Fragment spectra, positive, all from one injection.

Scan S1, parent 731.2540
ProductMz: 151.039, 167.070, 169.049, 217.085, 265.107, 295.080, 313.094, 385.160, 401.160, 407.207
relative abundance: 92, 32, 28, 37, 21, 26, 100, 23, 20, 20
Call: Ion formula probably C36H43O16+. (p = 0.56). tR 4.0 min.
Peaks:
- 151.039 C8H7O3+
- 167.070 C9H11O3+
- 169.049 C8H9O4+
- 217.085 C13H13O3+
- 265.107 C14H17O5+
- 295.080 C14H15O7+
- 385.160 C29H21O+
- 401.160 C22H25O7+
- 407.207 C22H31O7+

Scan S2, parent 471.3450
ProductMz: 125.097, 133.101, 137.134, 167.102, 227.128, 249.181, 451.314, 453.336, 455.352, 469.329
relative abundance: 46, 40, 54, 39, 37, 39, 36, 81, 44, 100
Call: Ion formula probably C30H47O4+. This scan alone may not settle the call. Some main peaks are unassigned, so the spectrum may be mixed. tR 6.0 min.

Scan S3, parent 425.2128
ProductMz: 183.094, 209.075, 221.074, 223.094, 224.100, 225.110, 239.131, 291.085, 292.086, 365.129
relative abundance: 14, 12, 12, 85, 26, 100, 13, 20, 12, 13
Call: Ion formula probably C20H34NaO8+. This scan alone may not settle the call. (p = 0.59). tR 2.4 min.
Peaks:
- 223.094 C10H16NaO4+
- 225.110 C10H18NaO4+

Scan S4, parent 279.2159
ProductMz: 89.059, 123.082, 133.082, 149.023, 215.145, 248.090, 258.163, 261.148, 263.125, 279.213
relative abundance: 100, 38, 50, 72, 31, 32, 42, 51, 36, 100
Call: Small ions: 89.059 C4H9O2+. Possible markers: 89.059 (polyethylene glycol unit). No confident formula. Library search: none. tR 4.7 min.

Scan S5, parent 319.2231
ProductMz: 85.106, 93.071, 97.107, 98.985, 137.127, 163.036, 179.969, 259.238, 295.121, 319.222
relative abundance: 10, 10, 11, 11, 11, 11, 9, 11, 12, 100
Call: Composition C18H32NaO3+; not identified further. Another ion of the same compound would help confirm this. tR 6.9 min.

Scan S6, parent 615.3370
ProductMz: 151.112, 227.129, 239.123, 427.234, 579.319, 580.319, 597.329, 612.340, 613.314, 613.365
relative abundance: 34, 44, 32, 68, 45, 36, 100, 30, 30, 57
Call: Small ions: 151.112 C10H15O+. No confident formula. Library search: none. tR 5.7 min.

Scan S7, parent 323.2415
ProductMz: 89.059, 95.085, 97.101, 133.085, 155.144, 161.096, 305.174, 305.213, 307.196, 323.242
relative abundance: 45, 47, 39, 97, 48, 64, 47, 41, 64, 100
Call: Small ions: 97.101 C7H13+, 89.059 C4H9O2+. Possible markers: 89.059 (polyethylene glycol unit). No confident formula. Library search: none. tR 4.7 min.

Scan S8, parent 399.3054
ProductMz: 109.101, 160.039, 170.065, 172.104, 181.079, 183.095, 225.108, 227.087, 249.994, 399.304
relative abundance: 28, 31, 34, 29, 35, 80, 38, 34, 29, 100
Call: Small ions: 109.101 C8H13+. No confident formula. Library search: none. tR 1.3 min.

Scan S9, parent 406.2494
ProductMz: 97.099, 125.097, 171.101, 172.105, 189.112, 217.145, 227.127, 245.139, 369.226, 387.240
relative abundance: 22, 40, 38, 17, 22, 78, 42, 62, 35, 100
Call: Small ions: 125.097 C8H13O+. No confident formula. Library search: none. tR 4.4 min.

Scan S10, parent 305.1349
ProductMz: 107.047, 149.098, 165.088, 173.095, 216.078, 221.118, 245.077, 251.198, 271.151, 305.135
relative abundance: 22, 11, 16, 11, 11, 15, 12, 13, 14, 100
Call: Ion formula probably C15H22NaO5+. This scan alone may not settle the call. tR 3.8 min.

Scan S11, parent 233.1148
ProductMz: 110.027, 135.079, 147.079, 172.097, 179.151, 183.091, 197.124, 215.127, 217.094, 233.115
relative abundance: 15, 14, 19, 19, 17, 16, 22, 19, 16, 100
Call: Ion formula probably C12H18NaO3+. tR 3.8 min.

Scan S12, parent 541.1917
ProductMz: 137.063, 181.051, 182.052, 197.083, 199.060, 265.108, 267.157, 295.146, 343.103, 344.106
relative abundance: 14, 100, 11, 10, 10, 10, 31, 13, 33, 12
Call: Ion formula probably C25H33O13+. This scan alone may not settle the call. (p = 0.86). tR 3.3 min.
Peaks:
- 181.051 C9H9O4+
- 199.060 C9H11O5+
- 265.108 C14H17O5+
- 295.146 C23H19+
- 343.103 C15H19O9+

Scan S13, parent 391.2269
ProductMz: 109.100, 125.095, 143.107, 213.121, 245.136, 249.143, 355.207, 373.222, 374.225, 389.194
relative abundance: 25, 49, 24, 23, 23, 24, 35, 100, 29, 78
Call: Small ions: 143.107 C8H15O2+. No confident formula. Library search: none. tR 4.3 min.

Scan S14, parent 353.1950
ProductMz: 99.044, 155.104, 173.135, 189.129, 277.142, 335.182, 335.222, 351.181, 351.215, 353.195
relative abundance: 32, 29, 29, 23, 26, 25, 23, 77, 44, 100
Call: No confident formula. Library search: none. tR 3.6 min.

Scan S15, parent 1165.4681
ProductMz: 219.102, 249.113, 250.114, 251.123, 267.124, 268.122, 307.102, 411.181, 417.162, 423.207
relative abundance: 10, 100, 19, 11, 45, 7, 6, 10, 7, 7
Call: Composition C56H77O26+; not identified further. This scan alone may not settle the call. (p = 0.98). tR 3.2 min.
Peaks:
- 219.102 C13H15O3+
- 249.113 C14H17O4+
- 267.124 C14H19O5+
- 307.102 C12H19O9+
- 411.181 C24H27O6+
Ranked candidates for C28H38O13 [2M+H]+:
- Lyoniresinol 9'-glucoside, COc1cc(C2c3c(cc(OC)c(O)c3OC)CC(CO)C2COC2OC(CO)C(O)C(O)C2O)cc(OC)c1O, p=30%
- Lyoniresinol 9-glucoside, COc1cc(C2c3c(cc(OC)c(O)c3OC)CC(COC3OC(CO)C(O)C(O)C3O)C2CO)cc(OC)c1O, p=11%
- COc1cc(C2c3c(cc(OC)c(OC)c3O)CC(COC3OC(CO)C(O)C(O)C3O)C2CO)cc(O)c1OC, p=3%
- something else, p=56%

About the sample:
Listed for the study as a whole: Homo sapiens, environmental samples
Acquired on: maXis
Preparation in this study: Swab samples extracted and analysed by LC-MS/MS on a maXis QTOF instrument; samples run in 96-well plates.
Material: house wall surface
Study: Amazon skin and environmental samples
